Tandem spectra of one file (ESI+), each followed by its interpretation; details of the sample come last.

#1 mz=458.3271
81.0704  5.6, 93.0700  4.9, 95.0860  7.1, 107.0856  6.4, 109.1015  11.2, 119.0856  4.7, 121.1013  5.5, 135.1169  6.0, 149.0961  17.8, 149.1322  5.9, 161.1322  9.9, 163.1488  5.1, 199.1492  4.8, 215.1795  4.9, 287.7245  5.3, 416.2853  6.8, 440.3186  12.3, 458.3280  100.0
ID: Tentative composition C28H44NO4+. tR 5.8 min.
Peaks:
- 81.0704 C6H9+
- 93.0700 C7H9+
- 95.0860 C7H11+
- 107.0856 C8H11+
- 109.1015 C8H13+
- 119.0856 C9H11+
- 121.1013 C9H13+
- 135.1169 C10H15+
- 149.0961 C10H13O+
- 149.1322 C11H17+
- 161.1322 C12H17+
- 163.1488 C12H19+
- 199.1492 C15H19+
- 215.1795 C16H23+
- 458.3280 precursor

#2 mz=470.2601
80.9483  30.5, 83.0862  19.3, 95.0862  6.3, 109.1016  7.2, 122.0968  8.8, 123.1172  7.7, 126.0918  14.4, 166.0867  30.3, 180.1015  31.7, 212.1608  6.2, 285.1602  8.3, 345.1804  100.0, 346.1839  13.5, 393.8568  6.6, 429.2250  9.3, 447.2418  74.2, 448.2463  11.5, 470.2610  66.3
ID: Small ions: 166.0867 C9H12NO2+, 126.0918 C7H12NO+, 123.1172 C9H15+, 122.0968 C8H12N+, 109.1016 C8H13+, 95.0862 C7H11+. No formula scored well. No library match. tR 5.4 min.

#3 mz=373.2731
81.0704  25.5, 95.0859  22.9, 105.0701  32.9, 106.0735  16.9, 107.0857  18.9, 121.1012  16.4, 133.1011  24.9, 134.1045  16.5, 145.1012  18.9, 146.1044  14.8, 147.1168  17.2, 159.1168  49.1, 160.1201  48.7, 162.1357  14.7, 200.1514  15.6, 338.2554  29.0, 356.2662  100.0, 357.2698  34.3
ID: Tentative composition C24H37O3+. Much of the strong signal is not assigned to this ion. tR 5.2 min.

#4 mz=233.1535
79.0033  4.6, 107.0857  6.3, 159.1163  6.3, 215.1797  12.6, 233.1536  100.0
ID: The ion is C15H21O2+. tR 5.6 min.

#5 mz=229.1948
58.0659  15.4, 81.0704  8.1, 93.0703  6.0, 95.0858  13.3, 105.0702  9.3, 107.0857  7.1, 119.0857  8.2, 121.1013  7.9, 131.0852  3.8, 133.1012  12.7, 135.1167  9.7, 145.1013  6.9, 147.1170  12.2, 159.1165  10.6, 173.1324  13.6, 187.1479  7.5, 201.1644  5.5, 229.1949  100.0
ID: The ion is C17H25+. tR 5.3 min.
Peaks:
- 81.0704 C6H9+ (C11H16 lost)
- 93.0703 C7H9+ (C10H16 lost)
- 95.0858 C7H11+ (C10H14 lost)
- 105.0702 C8H9+ (C9H16 lost)
- 107.0857 C8H11+ (C9H14 lost)
- 119.0857 C9H11+ (C8H14 lost)
- 121.1013 C9H13+ (C8H12 lost)
- 131.0852 C10H11+ (C7H14 lost)
- 133.1012 C10H13+ (C7H12 lost)
- 135.1167 C10H15+ (C7H10 lost)
- 145.1013 C11H13+ (C6H12 lost)
- 147.1170 C11H15+ (C6H10 lost)
- 159.1165 C12H15+ (C5H10 lost)
- 173.1324 C13H17+ (C4H8 lost)
- 187.1479 C14H19+ (C3H6 lost)
- 201.1644 C15H21+ (C2H4 lost)
- 229.1949 precursor

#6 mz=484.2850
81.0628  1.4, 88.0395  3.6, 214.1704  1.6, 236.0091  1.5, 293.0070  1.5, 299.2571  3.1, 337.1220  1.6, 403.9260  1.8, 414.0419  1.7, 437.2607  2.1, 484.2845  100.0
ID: Tentative composition C27H43NNaO3S+. This ion alone may not settle the call. tR 5.7 min.

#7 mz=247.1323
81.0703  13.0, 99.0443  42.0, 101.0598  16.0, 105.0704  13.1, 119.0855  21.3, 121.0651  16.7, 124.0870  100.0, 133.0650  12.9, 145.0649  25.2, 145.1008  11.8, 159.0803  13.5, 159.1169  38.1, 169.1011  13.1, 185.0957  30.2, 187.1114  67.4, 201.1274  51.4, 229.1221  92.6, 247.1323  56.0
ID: The ion is C15H19O3+. tR 5.6 min.
Peaks:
- 81.0703 C6H9+ (C9H10O3 lost)
- 99.0443 C5H7O2+ (C10H12O lost)
- 101.0598 C5H9O2+ (C10H10O lost)
- 105.0704 C8H9+ (C7H10O3 lost)
- 119.0855 C9H11+ (C6H8O3 lost)
- 121.0651 C8H9O+ (C7H10O2 lost)
- 133.0650 C9H9O+ (C6H10O2 lost)
- 145.0649 C10H9O+ (C5H10O2 lost)
- 145.1008 C11H13+ (C4H6O3 lost)
- 159.0803 C11H11O+ (C4H8O2 lost)
- 159.1169 C12H15+ (C3H4O3 lost)
- 169.1011 C13H13+ (C2H6O3 lost)
- 185.0957 C13H13O+ (C2H6O2 lost)
- 187.1114 C13H15O+ (C2H4O2 lost)
- 201.1274 C14H17O+ (CH2O2 lost)
- 229.1221 C15H17O2+ (H2O lost)
- 247.1323 precursor

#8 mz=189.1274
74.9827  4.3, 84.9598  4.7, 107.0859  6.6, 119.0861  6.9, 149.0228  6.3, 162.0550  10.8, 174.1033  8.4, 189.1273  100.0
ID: Tentative composition C13H17O+. This scan alone may not settle the call. tR 5.6 min.

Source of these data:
Organism or sample type: Rattus norvegicus
Acquired on: Q Exactive
Preparation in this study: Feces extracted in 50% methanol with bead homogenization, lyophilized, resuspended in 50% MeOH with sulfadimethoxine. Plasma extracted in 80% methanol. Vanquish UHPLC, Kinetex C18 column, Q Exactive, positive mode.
Extract: methanol-water methanol-water (1:1)
Strain: Sprague Dawley
Treatment: control diet
Method: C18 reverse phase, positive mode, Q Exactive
Time: time point 3
Sleep: ad libitum
Material: feces
Latitude and longitude as deposited: 42.06 N, 87.67 W
Project: ONR Primary - Stool and Plasma
Keywords: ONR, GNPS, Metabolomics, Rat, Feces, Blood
